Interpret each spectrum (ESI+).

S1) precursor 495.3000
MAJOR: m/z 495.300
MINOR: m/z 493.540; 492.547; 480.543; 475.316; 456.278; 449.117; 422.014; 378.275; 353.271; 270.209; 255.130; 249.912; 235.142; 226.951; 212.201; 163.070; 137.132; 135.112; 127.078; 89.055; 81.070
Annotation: Composition C29H45NaO3P+; not identified further. Another ion of the same compound would help confirm this. tR 500 s.

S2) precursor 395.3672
MAJOR: m/z 395.367 [C29H47+ (precursor)]
MINOR: m/z 289.292; 275.271; 255.210 [C19H27+ loss of C10H20]; 247.241 [C18H31+ loss of C11H16]; 241.195 [C18H25+ loss of C11H22]; 201.163 [C15H21+ loss of C14H26]; 199.147 [C15H19+ loss of C14H28]; 173.133 [C13H17+]; 161.131; 159.116 [C12H15+]; 157.101 [C12H13+]; 147.117 [C11H15+]; 145.101 [C11H13+]; 133.101 [C10H13+]; 131.084 [C10H11+]; 109.101 [C8H13+]; 97.100; 95.084; 85.100; 83.086 [C6H11+]; 81.069 [C6H9+]
Annotation: Tentative composition C29H47+. Likely class: Steroids and steroid derivatives. Confidence 0.88. tR 501 s.
Structure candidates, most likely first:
- Ikshusterol, CCC(CCC(C)C1CCC2C3C(O)C=C4CC(O)CCC4(C)C3CCC12C)C(C)C as [M+H-2H2O]+ 19%
- Stigmast-4-ene-3,6-diol, CCC(CCC(C)C1CCC2C3CC(O)C4=CC(O)CCC4(C)C3CCC12C)C(C)C as [M+H-2H2O]+ 4%
- CCC(CCC(C)C1CCC2C3C=CC4=CC=CCC4(C)C3CCC12C)C(C)C as [M+H]+ 4%
- other 73%

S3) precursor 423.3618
MAJOR: m/z 423.361 [C30H47O+ (precursor)]; 327.270; 121.100 [C9H13+]
MINOR: m/z 405.355; 339.266; 328.271; 259.202; 257.188; 219.174 [C15H23O+]; 217.199; 205.191; 205.158 [C14H21O+]; 201.163 [C15H21+]; 189.164 [C14H21+]; 187.147 [C14H19+]; 159.118; 147.117 [C11H15+]; 137.132 [C10H17+]; 135.117 [C10H15+]; 133.102 [C10H13+]; 109.097; 95.086 [C7H11+]
Annotation: Ion C30H47O+, likely [M+H]+ of C30H46O; structure open. Confidence 0.82. tR 501 s.

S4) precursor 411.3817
MAJOR: m/z 395.369; 159.116 [C12H15+]; 127.112 [C8H15O+]; 109.102 [C8H13+]
MINOR: m/z 396.375; 393.374; 275.275; 249.261; 213.161; 199.146; 177.125; 175.148 [C13H19+]; 173.133 [C13H17+]; 161.133 [C12H17+]; 160.124; 147.115; 145.101 [C11H13+]; 133.100 [C10H13+]; 123.117 [C9H15+]; 110.104; 107.086 [C8H11+]; 81.069 [C6H9+]
Annotation: Tentative composition C26H51O3+. A better scan would help confirm this. Confidence 0.87. tR 501 s.
Structure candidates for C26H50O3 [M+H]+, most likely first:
- octyl (Z,12R)-12-hydroxyoctadec-9-enoate, CCCCCCCCOC(=O)CCCCCCCC=CCC(O)CCCCCC 4%
- 4-(oxolan-2-yl)butan-2-yl octadecanoate, CCCCCCCCCCCCCCCCCC(=O)OC(C)CCC1CCCO1 3%
- 6-(oxiran-2-yl)hexyl octadecanoate, CCCCCCCCCCCCCCCCCC(=O)OCCCCCCC1CO1 3%
- other 90%

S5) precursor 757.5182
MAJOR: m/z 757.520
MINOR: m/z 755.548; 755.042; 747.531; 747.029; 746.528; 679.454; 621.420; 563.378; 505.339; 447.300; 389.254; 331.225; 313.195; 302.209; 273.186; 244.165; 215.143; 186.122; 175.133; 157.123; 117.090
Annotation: By mass alone: 117.090 C6H13O2+. tR 504 s.

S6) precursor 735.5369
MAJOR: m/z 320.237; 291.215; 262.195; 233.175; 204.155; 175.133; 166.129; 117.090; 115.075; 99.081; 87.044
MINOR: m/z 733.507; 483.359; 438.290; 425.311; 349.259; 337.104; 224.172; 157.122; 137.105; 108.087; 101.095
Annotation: By mass alone: 157.122 C9H17O2+, 87.044 C4H7O2+. tR 504 s.

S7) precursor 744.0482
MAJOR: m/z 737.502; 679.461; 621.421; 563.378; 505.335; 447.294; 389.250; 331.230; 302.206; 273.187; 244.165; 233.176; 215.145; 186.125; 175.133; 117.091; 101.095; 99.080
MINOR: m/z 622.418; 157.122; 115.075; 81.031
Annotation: By mass alone: 157.122 C9H17O2+, 117.091 C6H13O2+, 115.075 C6H11O2+, 99.080 C6H11O+. tR 504 s.

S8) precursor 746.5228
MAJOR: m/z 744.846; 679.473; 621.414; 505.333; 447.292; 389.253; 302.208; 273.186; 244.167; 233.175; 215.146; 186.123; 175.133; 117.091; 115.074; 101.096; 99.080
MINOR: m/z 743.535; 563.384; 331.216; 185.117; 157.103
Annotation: By mass alone: 117.091 C6H13O2+, 101.096 C6H13O+, 99.080 C6H11O+. tR 507 s.

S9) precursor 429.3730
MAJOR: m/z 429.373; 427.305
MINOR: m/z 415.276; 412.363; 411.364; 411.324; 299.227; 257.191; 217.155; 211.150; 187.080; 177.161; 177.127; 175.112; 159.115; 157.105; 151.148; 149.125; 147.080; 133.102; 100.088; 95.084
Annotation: Composition C29H49O2+; not identified further. A better scan would help confirm this. tR 508 s.

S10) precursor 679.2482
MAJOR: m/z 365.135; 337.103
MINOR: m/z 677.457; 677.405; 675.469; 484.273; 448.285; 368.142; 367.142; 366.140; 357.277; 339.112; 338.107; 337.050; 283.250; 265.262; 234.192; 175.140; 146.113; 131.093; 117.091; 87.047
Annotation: Candidate ion formulas, none certain: C27H43N4O14S+ 0.23. tR 510 s.

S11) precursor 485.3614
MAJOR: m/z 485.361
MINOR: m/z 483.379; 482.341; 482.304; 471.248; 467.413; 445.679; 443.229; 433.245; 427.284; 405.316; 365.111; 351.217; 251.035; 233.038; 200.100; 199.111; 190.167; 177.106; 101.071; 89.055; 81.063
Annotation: Tentative composition C29H50NaO4+. Another ion of the same compound would help confirm this. tR 510 s.

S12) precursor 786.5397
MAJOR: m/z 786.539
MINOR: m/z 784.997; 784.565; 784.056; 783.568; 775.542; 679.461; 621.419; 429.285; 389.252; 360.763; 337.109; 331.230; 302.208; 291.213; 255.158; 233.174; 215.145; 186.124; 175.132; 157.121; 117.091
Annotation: Tentative composition C44H78NNaO7P+. Another ion of the same compound would help confirm this. tR 511 s.

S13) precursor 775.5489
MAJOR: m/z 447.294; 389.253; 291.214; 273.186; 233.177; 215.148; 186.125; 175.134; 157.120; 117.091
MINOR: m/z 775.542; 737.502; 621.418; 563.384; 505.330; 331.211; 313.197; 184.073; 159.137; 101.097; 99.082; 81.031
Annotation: By mass alone: 159.137 C9H19O2+, 117.091 C6H13O2+. tR 511 s.

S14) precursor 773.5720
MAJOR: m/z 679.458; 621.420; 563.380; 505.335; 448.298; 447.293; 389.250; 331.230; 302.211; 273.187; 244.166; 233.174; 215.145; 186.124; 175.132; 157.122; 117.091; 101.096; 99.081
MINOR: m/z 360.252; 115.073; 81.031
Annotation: By mass alone: 157.122 C9H17O2+, 117.091 C6H13O2+, 101.096 C6H13O+, 99.081 C6H11O+. tR 513 s.

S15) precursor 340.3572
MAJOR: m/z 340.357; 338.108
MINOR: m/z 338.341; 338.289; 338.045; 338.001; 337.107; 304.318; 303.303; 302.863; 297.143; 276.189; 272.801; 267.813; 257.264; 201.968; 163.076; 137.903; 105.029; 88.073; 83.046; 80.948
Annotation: Composition C22H46NO+; not identified further. A better scan would help confirm this. tR 514 s.

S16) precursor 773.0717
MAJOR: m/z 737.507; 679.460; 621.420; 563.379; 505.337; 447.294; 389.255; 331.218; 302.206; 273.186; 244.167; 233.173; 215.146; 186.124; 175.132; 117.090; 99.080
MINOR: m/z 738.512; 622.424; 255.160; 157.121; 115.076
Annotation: By mass alone: 99.080 C6H11O+. tR 514 s.

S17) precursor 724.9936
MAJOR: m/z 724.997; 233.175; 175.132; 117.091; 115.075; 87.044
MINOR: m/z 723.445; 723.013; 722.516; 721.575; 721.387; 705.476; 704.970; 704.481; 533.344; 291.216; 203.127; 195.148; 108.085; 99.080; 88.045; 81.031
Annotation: By mass alone: 117.091 C6H13O2+, 99.080 C6H11O+, 87.044 C4H7O2+. tR 514 s.

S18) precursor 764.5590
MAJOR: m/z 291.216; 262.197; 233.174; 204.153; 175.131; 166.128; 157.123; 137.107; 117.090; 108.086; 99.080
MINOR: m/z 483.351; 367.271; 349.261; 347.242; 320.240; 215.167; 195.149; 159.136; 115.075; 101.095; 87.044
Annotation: Tentative composition C44H79NO7P+. A better scan would help confirm this. tR 515 s.

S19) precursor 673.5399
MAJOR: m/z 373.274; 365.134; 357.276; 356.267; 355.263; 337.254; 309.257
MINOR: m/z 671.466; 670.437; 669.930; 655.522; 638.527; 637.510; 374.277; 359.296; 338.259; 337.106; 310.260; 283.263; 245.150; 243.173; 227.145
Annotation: Composition C42H73O6+; not identified further. A better scan would help confirm this. tR 517 s.

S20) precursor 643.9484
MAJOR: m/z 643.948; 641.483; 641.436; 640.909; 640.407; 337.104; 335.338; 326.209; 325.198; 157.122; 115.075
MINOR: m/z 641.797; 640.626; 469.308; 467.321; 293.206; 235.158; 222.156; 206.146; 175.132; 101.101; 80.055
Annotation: By mass alone: 157.122 C9H17O2+, 115.075 C6H11O2+. tR 518 s.

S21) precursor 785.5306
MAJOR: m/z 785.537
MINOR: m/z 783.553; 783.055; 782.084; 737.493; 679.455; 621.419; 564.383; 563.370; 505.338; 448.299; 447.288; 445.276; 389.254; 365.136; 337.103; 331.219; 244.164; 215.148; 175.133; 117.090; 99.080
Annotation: By mass alone: 99.080 C6H11O+. tR 518 s.

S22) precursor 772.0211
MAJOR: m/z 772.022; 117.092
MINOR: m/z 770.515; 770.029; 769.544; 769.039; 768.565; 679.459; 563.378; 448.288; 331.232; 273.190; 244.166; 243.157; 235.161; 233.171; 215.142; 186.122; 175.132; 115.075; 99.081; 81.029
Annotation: By mass alone: 99.081 C6H11O+. tR 519 s.

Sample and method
Species: Homo sapiens
MS platform: maXis
Preparation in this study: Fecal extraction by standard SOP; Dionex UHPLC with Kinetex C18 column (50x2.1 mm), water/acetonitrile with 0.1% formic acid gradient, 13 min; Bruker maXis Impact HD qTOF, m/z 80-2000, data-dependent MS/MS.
This injection: material: feces
Data set: Danone fermentation study
Repository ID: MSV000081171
